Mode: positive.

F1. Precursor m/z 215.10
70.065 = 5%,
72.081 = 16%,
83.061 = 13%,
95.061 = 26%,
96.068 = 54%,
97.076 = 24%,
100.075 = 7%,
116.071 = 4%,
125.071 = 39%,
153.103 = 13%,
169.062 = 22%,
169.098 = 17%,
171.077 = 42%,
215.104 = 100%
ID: Small ions: 171.077 C7H11N2O3+, 100.075 C5H10NO+, 72.081 C4H10N+, 70.065 C4H8N+. No confident formula. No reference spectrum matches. RT = 7.3 min

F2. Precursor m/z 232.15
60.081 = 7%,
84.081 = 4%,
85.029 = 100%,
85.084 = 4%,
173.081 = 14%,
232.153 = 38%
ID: No confident formula. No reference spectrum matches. RT = 7.3 min

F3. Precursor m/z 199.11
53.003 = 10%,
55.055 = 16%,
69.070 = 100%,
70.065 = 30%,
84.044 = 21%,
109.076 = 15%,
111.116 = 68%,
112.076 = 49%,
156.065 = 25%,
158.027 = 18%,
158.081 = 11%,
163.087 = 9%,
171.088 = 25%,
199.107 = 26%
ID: Small ions: 111.116 C8H15+, 69.070 C5H9+. No confident formula. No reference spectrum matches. RT = 7.3 min

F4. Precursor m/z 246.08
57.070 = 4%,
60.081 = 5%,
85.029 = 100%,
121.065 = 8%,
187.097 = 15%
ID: Small ions: 121.065 C8H9O+, 85.029 C4H5O2+. No confident formula. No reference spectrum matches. RT = 7.3 min

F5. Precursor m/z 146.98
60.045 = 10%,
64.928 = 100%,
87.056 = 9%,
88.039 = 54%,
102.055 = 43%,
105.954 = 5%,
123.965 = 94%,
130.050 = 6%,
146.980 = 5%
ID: No confident formula. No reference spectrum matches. RT = 7.3 min

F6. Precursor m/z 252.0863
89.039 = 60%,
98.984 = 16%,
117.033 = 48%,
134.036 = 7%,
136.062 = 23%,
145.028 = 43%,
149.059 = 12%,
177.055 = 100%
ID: Small ions: 136.062 C5H6N5+, 117.033 C8H5O+, 89.039 C7H5+. No confident formula. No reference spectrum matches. RT = 7.4 min

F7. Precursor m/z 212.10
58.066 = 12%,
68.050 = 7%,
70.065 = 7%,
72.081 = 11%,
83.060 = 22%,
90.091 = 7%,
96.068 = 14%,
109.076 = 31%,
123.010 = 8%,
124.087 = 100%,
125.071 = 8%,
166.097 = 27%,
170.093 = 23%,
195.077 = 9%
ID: Small ions: 170.093 C7H12N3O2+, 90.091 C4H12NO+, 83.060 C4H7N2+, 72.081 C4H10N+, 70.065 C4H8N+, 68.050 C4H6N+, 58.066 C3H8N+. No confident formula. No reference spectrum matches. RT = 7.4 min

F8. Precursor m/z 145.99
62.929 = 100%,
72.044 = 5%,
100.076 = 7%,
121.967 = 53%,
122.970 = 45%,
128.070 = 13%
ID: Likely inorganic or metal-containing ion. RT = 7.4 min

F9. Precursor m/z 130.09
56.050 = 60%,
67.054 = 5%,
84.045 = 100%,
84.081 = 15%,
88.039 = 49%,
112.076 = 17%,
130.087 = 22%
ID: No confident formula. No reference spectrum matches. RT = 7.4 min

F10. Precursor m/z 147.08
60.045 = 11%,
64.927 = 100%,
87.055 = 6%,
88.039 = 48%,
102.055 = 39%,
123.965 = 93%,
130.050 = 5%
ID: No confident formula. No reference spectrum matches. RT = 7.4 min

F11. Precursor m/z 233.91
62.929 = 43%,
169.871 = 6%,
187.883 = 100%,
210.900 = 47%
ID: Likely inorganic or metal-containing ion. RT = 7.4 min

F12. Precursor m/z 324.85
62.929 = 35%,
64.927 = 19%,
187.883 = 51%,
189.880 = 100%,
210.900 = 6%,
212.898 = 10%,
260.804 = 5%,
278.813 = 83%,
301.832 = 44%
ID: Likely inorganic or metal-containing ion. RT = 7.4 min

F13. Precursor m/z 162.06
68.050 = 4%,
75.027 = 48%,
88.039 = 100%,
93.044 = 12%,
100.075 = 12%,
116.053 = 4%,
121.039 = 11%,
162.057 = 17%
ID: Small ions: 100.075 C5H10NO+, 88.039 C3H6NO2+. No confident formula. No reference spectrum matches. RT = 7.4 min

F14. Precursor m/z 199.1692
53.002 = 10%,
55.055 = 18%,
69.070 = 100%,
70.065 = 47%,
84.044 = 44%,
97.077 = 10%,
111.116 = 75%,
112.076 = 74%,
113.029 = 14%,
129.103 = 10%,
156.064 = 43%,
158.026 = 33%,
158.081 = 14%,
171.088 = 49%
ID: Small ions: 69.070 C5H9+. No confident formula. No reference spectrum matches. RT = 7.4 min

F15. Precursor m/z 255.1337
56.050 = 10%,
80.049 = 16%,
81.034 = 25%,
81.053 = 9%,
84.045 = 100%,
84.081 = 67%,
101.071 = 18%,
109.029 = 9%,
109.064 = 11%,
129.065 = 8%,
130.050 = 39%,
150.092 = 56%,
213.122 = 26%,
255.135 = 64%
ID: Small ions: 150.092 C9H12NO+, 130.050 C5H8NO3+, 129.065 C5H9N2O2+, 109.064 C7H9O+, 109.029 C6H5O2+, 101.071 C4H9N2O+, 84.081 C5H10N+, 84.045 C4H6NO+, 81.034 C5H5O+, 80.049 C5H6N+, 56.050 C3H6N+. No confident formula. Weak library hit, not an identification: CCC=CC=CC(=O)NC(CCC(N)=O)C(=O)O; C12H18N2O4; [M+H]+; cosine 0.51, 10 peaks. RT = 7.4 min

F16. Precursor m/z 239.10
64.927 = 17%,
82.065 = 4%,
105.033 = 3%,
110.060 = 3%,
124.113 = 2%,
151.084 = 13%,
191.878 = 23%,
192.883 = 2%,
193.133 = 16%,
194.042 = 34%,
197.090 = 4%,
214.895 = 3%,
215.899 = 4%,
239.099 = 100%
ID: Small ions: 110.060 C6H8NO+, 82.065 C5H8N+. No confident formula. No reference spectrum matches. RT = 7.4 min

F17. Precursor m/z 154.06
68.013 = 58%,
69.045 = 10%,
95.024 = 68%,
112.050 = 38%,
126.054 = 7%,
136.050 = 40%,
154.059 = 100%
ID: Small ions: 112.050 C4H6N3O+, 95.024 C4H3N2O+, 69.045 C3H5N2+, 68.013 C3H2NO+. No confident formula. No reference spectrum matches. RT = 7.4 min

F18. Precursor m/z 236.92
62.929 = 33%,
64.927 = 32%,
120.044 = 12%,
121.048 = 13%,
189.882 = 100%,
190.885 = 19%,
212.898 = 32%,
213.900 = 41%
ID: Likely inorganic or metal-containing ion. RT = 7.5 min

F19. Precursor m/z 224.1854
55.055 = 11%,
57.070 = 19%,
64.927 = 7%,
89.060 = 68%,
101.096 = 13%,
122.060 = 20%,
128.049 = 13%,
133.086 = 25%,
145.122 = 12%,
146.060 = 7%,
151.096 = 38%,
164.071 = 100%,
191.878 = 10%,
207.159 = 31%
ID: No confident formula. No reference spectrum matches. RT = 7.5 min

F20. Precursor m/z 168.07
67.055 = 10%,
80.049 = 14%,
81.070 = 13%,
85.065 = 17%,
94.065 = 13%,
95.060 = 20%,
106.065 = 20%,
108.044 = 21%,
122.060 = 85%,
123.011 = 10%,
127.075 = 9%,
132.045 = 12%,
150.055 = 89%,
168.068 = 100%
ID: Small ions: 106.065 C7H8N+, 95.060 C5H7N2+, 94.065 C6H8N+. No confident formula. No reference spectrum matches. RT = 7.5 min

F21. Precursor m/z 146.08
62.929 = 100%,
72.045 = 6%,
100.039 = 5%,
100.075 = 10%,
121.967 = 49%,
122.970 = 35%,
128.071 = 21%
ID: Small ions: 100.075 C5H10NO+, 72.045 C3H6NO+. No confident formula. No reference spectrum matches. RT = 7.5 min

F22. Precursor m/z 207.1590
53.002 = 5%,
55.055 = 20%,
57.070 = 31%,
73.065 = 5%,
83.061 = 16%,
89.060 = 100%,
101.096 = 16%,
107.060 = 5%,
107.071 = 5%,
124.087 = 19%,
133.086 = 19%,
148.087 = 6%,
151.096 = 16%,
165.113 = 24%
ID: Small ions: 165.113 C8H13N4+, 148.087 C8H10N3+, 133.086 C6H13O3+, 124.087 C6H10N3+, 101.096 C6H13O+, 89.060 C4H9O2+, 83.061 C4H7N2+, 57.070 C4H9+. No confident formula. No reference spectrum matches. RT = 7.5 min

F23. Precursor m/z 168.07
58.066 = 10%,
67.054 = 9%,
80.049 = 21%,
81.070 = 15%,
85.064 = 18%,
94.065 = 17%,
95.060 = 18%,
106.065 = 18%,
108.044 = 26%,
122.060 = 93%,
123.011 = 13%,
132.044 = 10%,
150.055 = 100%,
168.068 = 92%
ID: Small ions: 106.065 C7H8N+, 95.060 C5H7N2+, 94.065 C6H8N+. No confident formula. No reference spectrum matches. RT = 7.5 min

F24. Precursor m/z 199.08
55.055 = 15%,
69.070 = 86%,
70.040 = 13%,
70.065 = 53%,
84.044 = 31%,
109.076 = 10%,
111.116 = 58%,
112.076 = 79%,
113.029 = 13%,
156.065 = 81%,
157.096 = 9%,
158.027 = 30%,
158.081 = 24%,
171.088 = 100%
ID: Small ions: 111.116 C8H15+, 70.040 C2H4N3+, 69.070 C5H9+. No confident formula. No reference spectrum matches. RT = 7.5 min

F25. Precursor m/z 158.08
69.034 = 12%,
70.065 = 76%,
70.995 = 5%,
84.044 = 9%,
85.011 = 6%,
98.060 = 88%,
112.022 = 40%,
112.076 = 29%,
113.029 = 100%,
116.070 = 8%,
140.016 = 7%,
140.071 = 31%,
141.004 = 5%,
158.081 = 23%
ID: Small ions: 112.076 C6H10NO+, 98.060 C5H8NO+, 84.044 C4H6NO+, 70.065 C4H8N+, 69.034 C4H5O+. No confident formula. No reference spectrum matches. RT = 7.5 min

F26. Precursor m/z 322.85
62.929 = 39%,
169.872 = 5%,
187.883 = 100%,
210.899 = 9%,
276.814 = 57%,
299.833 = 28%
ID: Likely inorganic or metal-containing ion. RT = 7.5 min

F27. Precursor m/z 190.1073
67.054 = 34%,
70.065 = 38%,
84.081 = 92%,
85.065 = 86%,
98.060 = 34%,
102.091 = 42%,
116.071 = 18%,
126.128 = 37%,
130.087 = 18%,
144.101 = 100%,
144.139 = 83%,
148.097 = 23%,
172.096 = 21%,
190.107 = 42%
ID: Small ions: 172.096 C8H14NO3+, 148.097 C6H14NO3+, 102.091 C5H12NO+, 98.060 C5H8NO+, 85.065 C5H9O+, 84.081 C5H10N+, 70.065 C4H8N+, 67.054 C5H7+. No confident formula. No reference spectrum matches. RT = 7.5 min

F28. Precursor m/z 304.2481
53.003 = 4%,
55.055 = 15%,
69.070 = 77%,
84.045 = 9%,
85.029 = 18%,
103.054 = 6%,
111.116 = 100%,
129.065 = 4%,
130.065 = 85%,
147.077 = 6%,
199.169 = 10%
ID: Small ions: 111.116 C8H15+, 103.054 C8H7+, 85.029 C4H5O2+, 84.045 C4H6NO+, 69.070 C5H9+. No confident formula. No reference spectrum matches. RT = 7.5 min

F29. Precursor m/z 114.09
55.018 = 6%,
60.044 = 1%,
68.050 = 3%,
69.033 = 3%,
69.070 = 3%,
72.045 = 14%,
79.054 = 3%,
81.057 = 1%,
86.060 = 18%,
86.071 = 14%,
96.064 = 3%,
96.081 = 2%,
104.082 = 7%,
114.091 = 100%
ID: Small ions: 96.081 C6H10N+, 86.071 C3H8N3+, 86.060 C4H8NO+, 72.045 C3H6NO+, 69.070 C5H9+, 69.033 C4H5O+, 68.050 C4H6N+, 60.044 C2H6NO+, 55.018 C3H3O+. No confident formula. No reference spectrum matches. RT = 7.6 min

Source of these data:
Organism: Homo sapiens
Instrument: Q Exactive
Sample: method: pHILIC, Q Exactive, positive mode MS/MS; clinical group: resistant hypertension patients; material: urine; smoking: NonSmoker; extract: chloroform/methanol/water (1:3:1)
Title: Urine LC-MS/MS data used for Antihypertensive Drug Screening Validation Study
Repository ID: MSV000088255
